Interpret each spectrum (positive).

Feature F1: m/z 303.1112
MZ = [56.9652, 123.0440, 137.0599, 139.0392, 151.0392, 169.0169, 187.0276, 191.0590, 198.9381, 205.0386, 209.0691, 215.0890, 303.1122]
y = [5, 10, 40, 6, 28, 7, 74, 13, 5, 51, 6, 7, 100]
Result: By mass alone: 139.0392 C7H7O3+, 123.0440 C7H7O2+. Eluted at 35 s.

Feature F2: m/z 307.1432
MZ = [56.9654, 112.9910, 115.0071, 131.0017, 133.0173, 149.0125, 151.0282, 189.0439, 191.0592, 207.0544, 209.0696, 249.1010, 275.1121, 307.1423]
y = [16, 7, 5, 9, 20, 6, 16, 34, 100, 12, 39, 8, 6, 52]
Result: Reads as calcium adduct ion (CaC12H27O6+). (p = 0.89). Eluted at 34 s.

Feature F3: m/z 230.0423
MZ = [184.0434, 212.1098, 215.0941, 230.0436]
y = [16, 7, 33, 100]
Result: Ion formula C10H9NNaO4+; adduct and structure open. Another ion of the same compound would help confirm this. Eluted at 35 s.

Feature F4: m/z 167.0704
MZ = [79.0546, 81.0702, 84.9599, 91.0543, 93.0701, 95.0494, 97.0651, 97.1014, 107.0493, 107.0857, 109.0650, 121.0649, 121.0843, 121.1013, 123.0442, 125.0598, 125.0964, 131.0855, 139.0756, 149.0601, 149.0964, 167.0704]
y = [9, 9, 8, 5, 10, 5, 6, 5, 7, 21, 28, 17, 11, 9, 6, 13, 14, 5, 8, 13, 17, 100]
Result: C9H11O3+; most likely C9H10O3 as [M+H]+. No structure assigned. (p = 0.80). Eluted at 38 s.
Annotated peaks: 79.0546 = C6H7+ (loss of C3H4O3); 81.0702 = C6H9+ (loss of C3H2O3); 91.0543 = C7H7+ (loss of C2H4O3); 93.0701 = C7H9+ (loss of C2H2O3); 95.0494 = C6H7O+ (loss of C3H4O2); 97.0651 = C6H9O+ (loss of C3H2O2); 107.0493 = C7H7O+ (loss of C2H4O2); 109.0650 = C7H9O+ (loss of C2H2O2); 121.0649 = C8H9O+ (loss of CH2O2); 123.0442 = C7H7O2+ (loss of C2H4O); 125.0598 = C7H9O2+ (loss of C2H2O); 139.0756 = C8H11O2+ (loss of CO); 149.0601 = C9H9O2+ (loss of H2O); 167.0704 = C9H11O3+ precursor

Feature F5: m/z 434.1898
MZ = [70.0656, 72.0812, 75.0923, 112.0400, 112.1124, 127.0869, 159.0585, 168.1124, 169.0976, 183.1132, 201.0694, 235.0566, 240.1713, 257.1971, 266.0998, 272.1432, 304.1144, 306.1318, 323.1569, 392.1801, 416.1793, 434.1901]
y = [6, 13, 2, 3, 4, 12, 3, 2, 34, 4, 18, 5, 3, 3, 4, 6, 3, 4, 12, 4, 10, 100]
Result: C17H32N5O4S2+; most likely C17H31N5O4S2 as [M+H]+. No structure assigned. Class: Carboxylic acids and derivatives. (p = 0.86). Eluted at 25 s.
Annotated peaks: 70.0656 = C4H8N+; 72.0812 = C4H10N+; 75.0923 = C3H11N2+; 112.0400 = C5H6NO2+; 112.1124 = C7H14N+; 127.0869 = C6H11N2O+; 159.0585 = C6H11N2OS+; 169.0976 = C8H13N2O2+; 183.1132 = C9H15N2O2+; 235.0566 = C8H15N2O2S2+; 240.1713 = C12H22N3O2+; 257.1971 = C12H25N4O2+; 266.0998 = C9H20N3O2S2+; 272.1432 = C12H22N3O2S+; 304.1144 = C12H22N3O2S2+; 306.1318 = C12H24N3O2S2+; 323.1569 = C12H27N4O2S2+; 416.1793 = C17H30N5O3S2+ (loss of H2O); 434.1901 = C17H32N5O4S2+ precursor

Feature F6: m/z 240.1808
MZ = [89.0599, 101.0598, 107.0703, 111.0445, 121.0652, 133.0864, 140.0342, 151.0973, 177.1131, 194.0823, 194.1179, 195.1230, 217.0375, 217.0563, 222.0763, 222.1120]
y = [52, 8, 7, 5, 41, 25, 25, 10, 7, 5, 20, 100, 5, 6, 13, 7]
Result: C10H26NO5+; most likely C10H22O5 as [M+NH4]+. No structure assigned. Class: Organooxygen compounds. This scan alone may not settle the call. (p = 0.88). Eluted at 28 s.
Candidates for C10H22O5 [M+NH4]+, with the chance of each: 3,6,9,12-Tetraoxatetradecan-1-ol, CCOCCOCCOCCOCCO 0.39; none of these 0.61
Annotated peaks: 89.0599 = C4H9O2+; 101.0598 = C5H9O2+; 107.0703 = C4H11O3+; 111.0445 = C6H7O2+; 121.0652 = C8H9O+; 151.0973 = C6H15O4+ (loss of C4H11NO); 177.1131 = C8H17O4+ (loss of C2H9NO); 195.1230 = C8H19O5+ (loss of C2H7N)

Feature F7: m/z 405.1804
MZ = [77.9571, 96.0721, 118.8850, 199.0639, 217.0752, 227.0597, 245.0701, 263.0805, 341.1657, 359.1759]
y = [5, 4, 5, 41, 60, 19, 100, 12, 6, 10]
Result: Mass differences fit CH2O2 to 359.1759. Candidate ion formulas, none certain: C16H29N4O6S+ 0.45. Eluted at 43 s.

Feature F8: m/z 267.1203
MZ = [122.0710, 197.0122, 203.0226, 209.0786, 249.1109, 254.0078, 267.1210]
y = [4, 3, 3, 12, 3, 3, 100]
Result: Best ion formula, uncertain: C12H20NaO5+. (p = 0.71). Eluted at 41 s.
Annotated peaks: 209.0786 = C9H14NaO4+ (loss of C3H6O); 249.1109 = C12H18NaO4+ (loss of H2O); 267.1210 = C12H20NaO5+ precursor

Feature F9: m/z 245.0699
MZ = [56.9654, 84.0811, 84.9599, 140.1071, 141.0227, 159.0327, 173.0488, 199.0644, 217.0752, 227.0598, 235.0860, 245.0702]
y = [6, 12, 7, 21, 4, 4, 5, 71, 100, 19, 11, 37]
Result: Reads as metal adduct ion. (p = 0.85). Eluted at 42 s.

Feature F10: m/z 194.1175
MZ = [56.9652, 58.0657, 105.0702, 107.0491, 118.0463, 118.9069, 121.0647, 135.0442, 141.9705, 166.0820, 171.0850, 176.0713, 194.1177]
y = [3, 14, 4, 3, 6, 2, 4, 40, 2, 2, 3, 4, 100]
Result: Tentatively (4-carboxyphenyl)methyl-trimethylazanium, C[N+](C)(C)Cc1ccc(C(=O)O)cc1 or a related isomer (C11H16NO2, [M]+). (p = 0.52). Eluted at 43 s.
Candidates for C11H16NO2 [M]+, with the chance of each: (4-carboxyphenyl)methyl-trimethylazanium, C[N+](C)(C)Cc1ccc(C(=O)O)cc1 0.49; (3-carboxyphenyl)methyl-trimethylazanium, C[N+](C)(C)Cc1cccc(C(=O)O)c1 0.06; none of these 0.45
Annotated peaks: 58.0657 = C3H8N+; 105.0702 = C8H9+ (loss of C3H7NO2); 107.0491 = C7H7O+ (loss of C4H9NO); 121.0647 = C8H9O+ (loss of C3H7NO); 135.0442 = C8H7O2+ (loss of C3H9N); 194.1177 = C11H16NO2+ precursor

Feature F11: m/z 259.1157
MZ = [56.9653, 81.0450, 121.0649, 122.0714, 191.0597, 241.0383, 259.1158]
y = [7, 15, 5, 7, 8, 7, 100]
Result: Best ion formula, uncertain: C10H20NaO6+. Another ion of the same compound would help confirm this. Eluted at 33 s.

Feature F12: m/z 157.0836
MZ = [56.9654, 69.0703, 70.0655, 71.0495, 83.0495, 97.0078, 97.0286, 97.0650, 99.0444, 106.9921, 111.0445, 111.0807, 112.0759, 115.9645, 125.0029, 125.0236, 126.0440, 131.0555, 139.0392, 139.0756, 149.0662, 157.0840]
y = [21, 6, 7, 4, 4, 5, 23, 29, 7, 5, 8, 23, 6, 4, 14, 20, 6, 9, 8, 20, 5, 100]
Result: By mass alone: 112.0759 C6H10NO+, 111.0445 C6H7O2+, 99.0444 C5H7O2+, 97.0286 C5H5O2+, 83.0495 C5H7O+. Eluted at 28 s.

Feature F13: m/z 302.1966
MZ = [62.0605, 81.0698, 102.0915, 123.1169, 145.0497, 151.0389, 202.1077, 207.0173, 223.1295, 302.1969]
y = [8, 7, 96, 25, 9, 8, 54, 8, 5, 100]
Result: Tentatively CC1(C)CC(OC(=O)CCC(=O)O)CC(C)(C)N1CCO or a related isomer (C15H27NO5, [M+H]+). (p = 0.50). Eluted at 31 s.
Candidates for C15H27NO5 [M+H]+, with the chance of each: CC1(C)CC(O)CC(C)(C)N1CCOC(=O)CCC(=O)O 0.30; CC1(C)CC(OC(=O)CCC(=O)O)CC(C)(C)N1CCO 0.30; none of these 0.40
Annotated peaks: 62.0605 = C2H8NO+; 81.0698 = C6H9+; 102.0915 = C5H12NO+; 123.1169 = C9H15+; 145.0497 = C6H9O4+; 151.0389 = C8H7O3+; 202.1077 = C9H16NO4+; 302.1969 = C15H28NO5+ precursor

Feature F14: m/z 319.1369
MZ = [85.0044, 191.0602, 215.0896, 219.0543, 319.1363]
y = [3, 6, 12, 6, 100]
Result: Best ion formula, uncertain: C12H24NaO8+. (p = 0.58). Eluted at 30 s.
Annotated peaks: 215.0896 = C8H16NaO5+; 319.1363 = C12H24NaO8+ precursor

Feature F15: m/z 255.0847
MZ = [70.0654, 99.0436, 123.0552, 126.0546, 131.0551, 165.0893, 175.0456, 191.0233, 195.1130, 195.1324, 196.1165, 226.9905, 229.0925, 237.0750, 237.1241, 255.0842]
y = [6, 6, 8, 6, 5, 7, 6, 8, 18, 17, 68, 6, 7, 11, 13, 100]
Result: Mass differences fit H2O to 237.0750. By mass alone: 123.0552 C6H7N2O+, 70.0654 C4H8N+. Candidate ion formulas, none certain: C6H16N4O5P+ 0.13. Eluted at 29 s.

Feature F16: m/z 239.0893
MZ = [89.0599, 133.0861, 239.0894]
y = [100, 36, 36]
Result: C10H16NaO5+; most likely C10H16O5 as [M+Na]+. No structure assigned. This scan alone may not settle the call. (p = 0.87). Eluted at 37 s.
Annotated peaks: 89.0599 = C4H9O2+; 133.0861 = C6H13O3+; 239.0894 = C10H16NaO5+ precursor

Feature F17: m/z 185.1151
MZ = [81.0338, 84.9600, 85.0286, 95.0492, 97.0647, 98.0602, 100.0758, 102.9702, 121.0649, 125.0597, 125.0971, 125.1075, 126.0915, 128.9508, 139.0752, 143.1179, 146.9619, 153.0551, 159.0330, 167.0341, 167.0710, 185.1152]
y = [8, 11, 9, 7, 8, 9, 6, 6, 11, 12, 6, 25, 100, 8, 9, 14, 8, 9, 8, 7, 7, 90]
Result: By mass alone: 143.1179 C7H15N2O+, 126.0915 C7H12NO+, 125.1075 C7H13N2+, 125.0597 C7H9O2+, 97.0647 C6H9O+. Eluted at 36 s.

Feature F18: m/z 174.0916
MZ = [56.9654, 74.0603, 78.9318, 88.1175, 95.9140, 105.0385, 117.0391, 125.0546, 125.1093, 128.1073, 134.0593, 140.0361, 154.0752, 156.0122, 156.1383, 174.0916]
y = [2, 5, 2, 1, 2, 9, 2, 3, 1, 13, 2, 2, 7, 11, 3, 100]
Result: No annotation. Eluted at 38 s.

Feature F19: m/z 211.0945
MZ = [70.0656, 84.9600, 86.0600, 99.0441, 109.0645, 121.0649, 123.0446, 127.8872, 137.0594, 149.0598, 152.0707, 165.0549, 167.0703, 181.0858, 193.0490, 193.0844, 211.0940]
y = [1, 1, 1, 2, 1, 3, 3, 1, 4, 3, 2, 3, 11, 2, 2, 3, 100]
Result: Mass differences fit H2O to 193.0844. By mass alone: 152.0707 C8H10NO2+, 99.0441 C5H7O2+, 86.0600 C4H8NO+, 70.0656 C4H8N+. Eluted at 31 s.

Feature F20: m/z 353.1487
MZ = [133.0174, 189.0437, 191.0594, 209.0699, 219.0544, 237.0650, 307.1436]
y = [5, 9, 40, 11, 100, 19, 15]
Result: Mass differences fit CH2O2 to 307.1436. Candidate ion formulas, none certain: C12H25N4O6S+ 0.09. Eluted at 34 s.

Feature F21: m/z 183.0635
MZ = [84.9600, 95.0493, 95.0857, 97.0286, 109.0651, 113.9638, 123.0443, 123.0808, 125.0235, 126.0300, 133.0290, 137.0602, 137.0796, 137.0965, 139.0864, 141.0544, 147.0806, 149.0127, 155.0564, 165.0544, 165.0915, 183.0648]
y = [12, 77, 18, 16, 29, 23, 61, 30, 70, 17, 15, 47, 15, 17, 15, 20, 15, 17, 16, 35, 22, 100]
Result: C9H11O4+; most likely C9H10O4 as [M+H]+. No structure assigned. (p = 0.71). Eluted at 30 s.
Annotated peaks: 95.0493 = C6H7O+ (loss of C3H4O3); 95.0857 = C7H11+ (loss of C2O4); 97.0286 = C5H5O2+ (loss of C4H6O2); 109.0651 = C7H9O+ (loss of C2H2O3); 123.0443 = C7H7O2+ (loss of C2H4O2); 125.0235 = C6H5O3+ (loss of C3H6O); 133.0290 = C8H5O2+ (loss of CH6O2); 137.0602 = C8H9O2+ (loss of CH2O2); 141.0544 = C7H9O3+ (loss of C2H2O); 165.0544 = C9H9O3+ (loss of H2O); 183.0648 = C9H11O4+ precursor

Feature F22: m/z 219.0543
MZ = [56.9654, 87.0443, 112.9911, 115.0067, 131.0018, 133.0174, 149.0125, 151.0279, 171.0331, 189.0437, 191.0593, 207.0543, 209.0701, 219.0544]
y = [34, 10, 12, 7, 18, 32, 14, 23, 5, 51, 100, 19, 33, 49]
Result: Reads as calcium adduct ion (CaC7H15O5+). (p = 0.96). Eluted at 37 s.

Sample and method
Sample origin: Homo sapiens
Instrument: Q Exactive
Material: feces swab
Clinical group: Staphylococcus aureus device infection
Method: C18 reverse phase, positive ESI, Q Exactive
Time: day 19
Extract: ethanol-water (9:1)
Treatment: bacteriophage therapy with antibiotics
Project: Bacteriophage
Tags: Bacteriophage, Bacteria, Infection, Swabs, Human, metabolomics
